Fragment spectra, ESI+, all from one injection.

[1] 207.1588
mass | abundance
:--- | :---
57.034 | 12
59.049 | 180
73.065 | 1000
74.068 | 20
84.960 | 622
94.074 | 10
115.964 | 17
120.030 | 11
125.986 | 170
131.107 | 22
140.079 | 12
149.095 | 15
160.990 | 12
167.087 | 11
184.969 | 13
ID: Ion C10H23O4+, likely [M+H]+ of C10H22O4; structure open. A better scan would help confirm this. Observed at 471 s.
Fragment ions: 59.049 C3H7O+; 73.065 C4H9O+
Ranked candidates for C10H22O4 [M+H]+: COCC(C)OCC(C)OCC(C)O (0.31); 2-[2-(2-methoxypropoxy)propoxy]propan-1-ol, COC(C)COC(C)COC(C)CO (0.04); 1-[2-(2-methoxypropoxy)propoxy]propan-2-ol, COC(C)COC(C)COCC(C)O (0.03); something else (0.62)

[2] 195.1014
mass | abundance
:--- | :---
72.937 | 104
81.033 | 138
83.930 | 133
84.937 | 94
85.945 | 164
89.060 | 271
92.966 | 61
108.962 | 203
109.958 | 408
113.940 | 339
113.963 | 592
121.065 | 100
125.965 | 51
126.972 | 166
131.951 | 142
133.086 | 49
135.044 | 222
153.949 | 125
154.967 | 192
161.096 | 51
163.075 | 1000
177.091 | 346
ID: Ion C11H15O3+, likely [M+H]+ of C11H14O3; structure open. Observed at 471 s.

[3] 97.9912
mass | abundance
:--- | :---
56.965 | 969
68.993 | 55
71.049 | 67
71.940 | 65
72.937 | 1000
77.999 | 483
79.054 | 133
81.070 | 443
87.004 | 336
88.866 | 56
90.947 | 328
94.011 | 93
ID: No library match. No confident formula. Observed at 472 s.

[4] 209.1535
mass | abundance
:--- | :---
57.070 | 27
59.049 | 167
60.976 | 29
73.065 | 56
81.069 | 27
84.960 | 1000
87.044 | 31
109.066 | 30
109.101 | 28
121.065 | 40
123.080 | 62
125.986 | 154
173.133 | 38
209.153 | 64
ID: The ion is C13H21O2+. A better scan would help confirm this. Some main peaks are unassigned, so the spectrum may be mixed. Observed at 473 s.

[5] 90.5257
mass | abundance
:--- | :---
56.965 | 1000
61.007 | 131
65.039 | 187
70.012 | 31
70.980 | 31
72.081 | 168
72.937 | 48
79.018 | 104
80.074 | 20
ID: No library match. No confident formula. Observed at 480 s.

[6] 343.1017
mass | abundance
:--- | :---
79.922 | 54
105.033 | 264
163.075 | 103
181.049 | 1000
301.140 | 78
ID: Ion formula probably C15H19O9+. Observed at 482 s.
Fragment ions: 105.033 C7H5O+; 163.075 C10H11O2+; 181.049 C9H9O4+

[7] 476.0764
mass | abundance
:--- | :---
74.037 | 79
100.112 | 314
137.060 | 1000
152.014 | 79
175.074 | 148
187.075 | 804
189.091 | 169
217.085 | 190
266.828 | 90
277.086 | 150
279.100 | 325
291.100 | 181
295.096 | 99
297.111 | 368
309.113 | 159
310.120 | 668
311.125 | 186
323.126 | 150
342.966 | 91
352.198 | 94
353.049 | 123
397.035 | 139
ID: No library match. No confident formula. Small ions: 137.060 C8H9O2+, 100.112 C6H14N+. Observed at 490 s.

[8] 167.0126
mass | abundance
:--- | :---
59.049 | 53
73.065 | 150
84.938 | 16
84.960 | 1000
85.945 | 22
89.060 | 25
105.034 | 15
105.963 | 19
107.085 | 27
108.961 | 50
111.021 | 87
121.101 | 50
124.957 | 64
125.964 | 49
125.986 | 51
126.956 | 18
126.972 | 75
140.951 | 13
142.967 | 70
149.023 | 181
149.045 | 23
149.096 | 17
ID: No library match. No confident formula. Small ions: 59.049 C3H7O+. Observed at 495 s.

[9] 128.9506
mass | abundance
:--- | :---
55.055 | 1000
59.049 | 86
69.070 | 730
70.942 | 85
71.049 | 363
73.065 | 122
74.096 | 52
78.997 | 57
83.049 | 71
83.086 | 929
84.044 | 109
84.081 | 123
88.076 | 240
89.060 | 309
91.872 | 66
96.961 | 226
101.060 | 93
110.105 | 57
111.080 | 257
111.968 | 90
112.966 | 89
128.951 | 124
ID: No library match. No confident formula. Observed at 497 s.

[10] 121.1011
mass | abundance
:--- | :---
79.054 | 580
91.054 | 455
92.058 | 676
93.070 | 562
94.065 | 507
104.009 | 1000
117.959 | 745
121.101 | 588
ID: Ion formula probably C9H13+. Observed at 499 s.

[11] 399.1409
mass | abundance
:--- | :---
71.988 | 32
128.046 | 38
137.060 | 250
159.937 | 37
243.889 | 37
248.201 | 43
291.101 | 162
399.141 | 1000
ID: Ion formula probably C20H24NaO7+. Observed at 500 s.
Fragment ions: 137.060 C8H9O2+; 291.101 C19H15O3+; 399.141 C20H24NaO7+ precursor

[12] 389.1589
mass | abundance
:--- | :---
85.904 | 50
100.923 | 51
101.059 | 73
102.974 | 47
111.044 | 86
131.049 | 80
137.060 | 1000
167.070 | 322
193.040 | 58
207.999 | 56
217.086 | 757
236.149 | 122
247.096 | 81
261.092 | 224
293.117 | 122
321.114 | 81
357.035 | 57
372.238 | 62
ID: Tentatively Medioresil, COc1cc(C2OCC3C(c4cc(OC)c(O)c(OC)c4)OCC23)ccc1O or a related isomer (C21H24O7, [M+H]+). Observed at 501 s.
Fragment ions: 101.059 C5H9O2+; 111.044 C6H7O2+; 131.049 C9H7O+; 137.060 C8H9O2+; 167.070 C9H11O3+; 217.086 C13H13O3+; 247.096 C14H15O4+; 293.117 C19H17O3+ loss of C2H8O4
Ranked candidates for C21H24O7 [M+H]+: Medioresil, COc1cc(C2OCC3C(c4cc(OC)c(O)c(OC)c4)OCC23)ccc1O (0.36); COc1cc(CC2C(=O)OCC2Cc2cc(OC)c(O)c(OC)c2)ccc1O (0.03); something else (0.61)

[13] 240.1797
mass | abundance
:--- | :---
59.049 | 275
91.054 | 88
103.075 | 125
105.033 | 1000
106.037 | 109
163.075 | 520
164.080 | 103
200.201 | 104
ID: The ion is C10H26NO5+. Observed at 504 s.

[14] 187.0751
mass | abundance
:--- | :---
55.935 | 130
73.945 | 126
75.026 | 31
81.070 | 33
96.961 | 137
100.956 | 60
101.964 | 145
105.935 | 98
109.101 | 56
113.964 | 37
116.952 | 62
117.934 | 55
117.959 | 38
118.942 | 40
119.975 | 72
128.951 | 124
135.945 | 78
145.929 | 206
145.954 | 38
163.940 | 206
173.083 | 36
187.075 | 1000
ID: Ion formula probably C12H11O2+. This ion alone may not settle the call. Some main peaks are unassigned, so the spectrum may be mixed. Observed at 505 s.

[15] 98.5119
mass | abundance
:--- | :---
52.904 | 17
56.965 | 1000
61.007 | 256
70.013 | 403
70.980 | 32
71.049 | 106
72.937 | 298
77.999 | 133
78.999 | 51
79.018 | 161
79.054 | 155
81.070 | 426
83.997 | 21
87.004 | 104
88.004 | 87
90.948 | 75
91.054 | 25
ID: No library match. No confident formula. Observed at 507 s.

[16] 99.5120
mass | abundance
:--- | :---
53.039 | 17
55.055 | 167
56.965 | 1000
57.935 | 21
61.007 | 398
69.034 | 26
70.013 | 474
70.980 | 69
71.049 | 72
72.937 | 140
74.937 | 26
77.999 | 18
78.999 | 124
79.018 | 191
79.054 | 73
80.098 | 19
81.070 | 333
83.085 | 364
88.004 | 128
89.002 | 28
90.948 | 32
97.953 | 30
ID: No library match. No confident formula. Observed at 507 s.

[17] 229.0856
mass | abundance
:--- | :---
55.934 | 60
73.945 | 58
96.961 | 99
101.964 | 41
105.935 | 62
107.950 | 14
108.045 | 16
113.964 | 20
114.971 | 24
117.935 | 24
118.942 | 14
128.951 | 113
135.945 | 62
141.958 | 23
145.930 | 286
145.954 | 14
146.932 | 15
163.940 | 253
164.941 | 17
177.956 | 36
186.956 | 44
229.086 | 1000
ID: Likely inorganic or metal-containing ion. Observed at 516 s.

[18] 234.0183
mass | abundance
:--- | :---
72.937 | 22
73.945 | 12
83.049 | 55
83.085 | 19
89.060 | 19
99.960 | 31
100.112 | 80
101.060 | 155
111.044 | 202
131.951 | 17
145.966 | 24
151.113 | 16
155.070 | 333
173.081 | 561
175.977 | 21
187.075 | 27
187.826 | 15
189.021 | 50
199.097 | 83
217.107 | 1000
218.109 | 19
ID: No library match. No confident formula. Small ions: 83.049 C5H7O+. Observed at 518 s.

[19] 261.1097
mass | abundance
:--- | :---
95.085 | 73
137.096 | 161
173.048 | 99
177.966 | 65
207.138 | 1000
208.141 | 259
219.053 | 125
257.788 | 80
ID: The ion is C13H18NaO4+. This ion alone may not settle the call. Some main peaks are unassigned, so the spectrum may be mixed. Observed at 525 s.

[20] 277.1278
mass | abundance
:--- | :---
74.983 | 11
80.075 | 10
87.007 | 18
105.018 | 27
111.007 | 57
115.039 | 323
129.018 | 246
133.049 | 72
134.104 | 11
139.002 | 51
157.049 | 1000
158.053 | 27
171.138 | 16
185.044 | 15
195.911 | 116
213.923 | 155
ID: [M+H]+ of C12H20O7; best candidate, uncertain: Triethyl citrate, CCOC(=O)CC(O)(CC(=O)OCC)C(=O)OCC. Observed at 527 s.
Fragment ions: 111.007 C5H3O3+; 115.039 C5H7O3+; 129.018 C5H5O4+; 133.049 C5H9O4+; 157.049 C7H9O4+
Ranked candidates for C12H20O7 [M+H]+: Triethyl citrate, CCOC(=O)CC(O)(CC(=O)OCC)C(=O)OCC (0.62); triethyl 1-hydroxypropane-1,2,3-tricarboxylate, CCOC(=O)CC(C(=O)OCC)C(O)C(=O)OCC (0.03); 2,5-diethoxy-3-ethoxycarbonyl-5-oxopentanoic acid, CCOC(=O)CC(C(=O)OCC)C(OCC)C(=O)O (0.03); something else (0.32)

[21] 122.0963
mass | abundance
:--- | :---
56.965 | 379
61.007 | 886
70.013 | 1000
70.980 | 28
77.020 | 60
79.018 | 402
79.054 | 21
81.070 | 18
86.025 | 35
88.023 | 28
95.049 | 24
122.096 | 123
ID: Ion formula probably C8H12N+. The call may need more than this one scan. Some main peaks are unassigned, so the spectrum may be mixed. Observed at 530 s.

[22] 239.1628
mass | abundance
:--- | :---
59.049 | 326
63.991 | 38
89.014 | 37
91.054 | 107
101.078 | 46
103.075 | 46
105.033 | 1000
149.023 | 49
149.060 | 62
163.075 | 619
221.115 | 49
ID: Ion formula probably C14H23O3+. The call may need more than this one scan. Observed at 531 s.
Fragment ions: 59.049 C3H7O+; 91.054 C7H7+; 103.075 C5H11O2+; 105.033 C7H5O+

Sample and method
The study covers: Aspergillaceae sp., Meruliaceae sp.
Mass spectrometer: Q Exactive Plus
Material: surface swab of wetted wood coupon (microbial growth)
Method: reverse phase LC-MS/MS, Q Exactive Plus
Extract: ethanol swab extract
Data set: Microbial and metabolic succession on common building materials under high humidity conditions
